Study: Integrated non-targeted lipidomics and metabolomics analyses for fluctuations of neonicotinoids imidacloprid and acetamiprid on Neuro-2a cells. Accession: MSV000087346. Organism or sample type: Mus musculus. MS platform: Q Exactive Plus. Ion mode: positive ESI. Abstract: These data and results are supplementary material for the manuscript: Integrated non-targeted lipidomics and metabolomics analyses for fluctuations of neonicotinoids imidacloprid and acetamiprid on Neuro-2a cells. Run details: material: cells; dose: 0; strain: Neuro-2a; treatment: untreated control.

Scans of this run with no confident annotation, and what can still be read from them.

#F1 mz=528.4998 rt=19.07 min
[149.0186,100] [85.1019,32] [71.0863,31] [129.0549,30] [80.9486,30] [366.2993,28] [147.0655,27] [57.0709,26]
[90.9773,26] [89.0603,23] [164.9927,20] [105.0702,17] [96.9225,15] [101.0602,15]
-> Best ion formula, uncertain: C32H66NO4+. Another ion of the same compound would help confirm this.

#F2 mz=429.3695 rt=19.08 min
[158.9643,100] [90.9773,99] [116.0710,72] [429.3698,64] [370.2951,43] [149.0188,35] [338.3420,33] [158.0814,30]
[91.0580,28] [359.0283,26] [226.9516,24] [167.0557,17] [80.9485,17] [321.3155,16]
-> By mass alone: 116.0710 C5H10NO2+.

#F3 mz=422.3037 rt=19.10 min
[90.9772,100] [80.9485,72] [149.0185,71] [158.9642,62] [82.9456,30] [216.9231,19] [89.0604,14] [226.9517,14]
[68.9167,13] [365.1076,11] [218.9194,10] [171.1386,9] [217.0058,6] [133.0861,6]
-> Best ion formula, uncertain: C23H45KNO3+. Another ion of the same compound would help confirm this. Much of the strong signal is not assigned to this ion.

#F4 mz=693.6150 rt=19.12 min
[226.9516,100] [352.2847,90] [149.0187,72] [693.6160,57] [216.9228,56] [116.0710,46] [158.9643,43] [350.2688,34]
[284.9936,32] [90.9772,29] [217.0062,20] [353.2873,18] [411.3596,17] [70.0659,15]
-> By mass alone: 116.0710 C5H10NO2+, 70.0659 C4H8N+. Commonly read as 70.0659 (proline immonium), though other structures fit.

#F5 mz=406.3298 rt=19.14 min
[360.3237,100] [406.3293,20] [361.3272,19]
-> Ion C23H45NNaO3+, likely [M+Na]+ of C23H45NO3; structure open. (p = 0.72).
Possible structures for C23H45NO3 [M+Na]+ (probability): Serinolamide A, CCCCCCCCCCCCCC=CCCC(=O)N(C)C(CO)COC: 0.26; 11-(dodecanoylamino)undecanoic acid, CCCCCCCCCCCC(=O)NCCCCCCCCCCC(=O)O: 0.03; none of these: 0.71

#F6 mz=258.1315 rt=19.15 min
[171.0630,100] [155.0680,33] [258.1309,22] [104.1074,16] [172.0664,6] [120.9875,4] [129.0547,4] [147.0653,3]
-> Fragment formulas: 171.0630 C6H12NaO4+, 155.0680 C6H12NaO3+, 104.1074 C5H14NO+. Best ion formula, uncertain: C10H21NNaO5+. (p = 0.63)

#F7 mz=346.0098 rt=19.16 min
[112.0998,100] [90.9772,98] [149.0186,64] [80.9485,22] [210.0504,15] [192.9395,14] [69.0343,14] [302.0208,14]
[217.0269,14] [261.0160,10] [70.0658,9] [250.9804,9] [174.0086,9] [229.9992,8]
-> Reads as iron adduct ion (FeC10H14N2O8+). This scan alone may not settle the call. (p = 0.69)

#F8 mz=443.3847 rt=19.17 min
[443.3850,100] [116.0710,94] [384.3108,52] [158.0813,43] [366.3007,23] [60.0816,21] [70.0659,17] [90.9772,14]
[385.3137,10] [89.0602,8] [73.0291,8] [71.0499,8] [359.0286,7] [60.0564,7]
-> Ranked ion formulas (unconfirmed): C25H51N2O4+, score 0.72. The first would be C25H50N2O4 as [M+H]+. By mass alone: 116.0710 C5H10NO2+, 89.0602 C4H9O2+, 73.0291 C3H5O2+, 71.0499 C4H7O+, 70.0659 C4H8N+, 60.0816 C3H10N+. Commonly read as 70.0659 (proline immonium), though other structures fit.
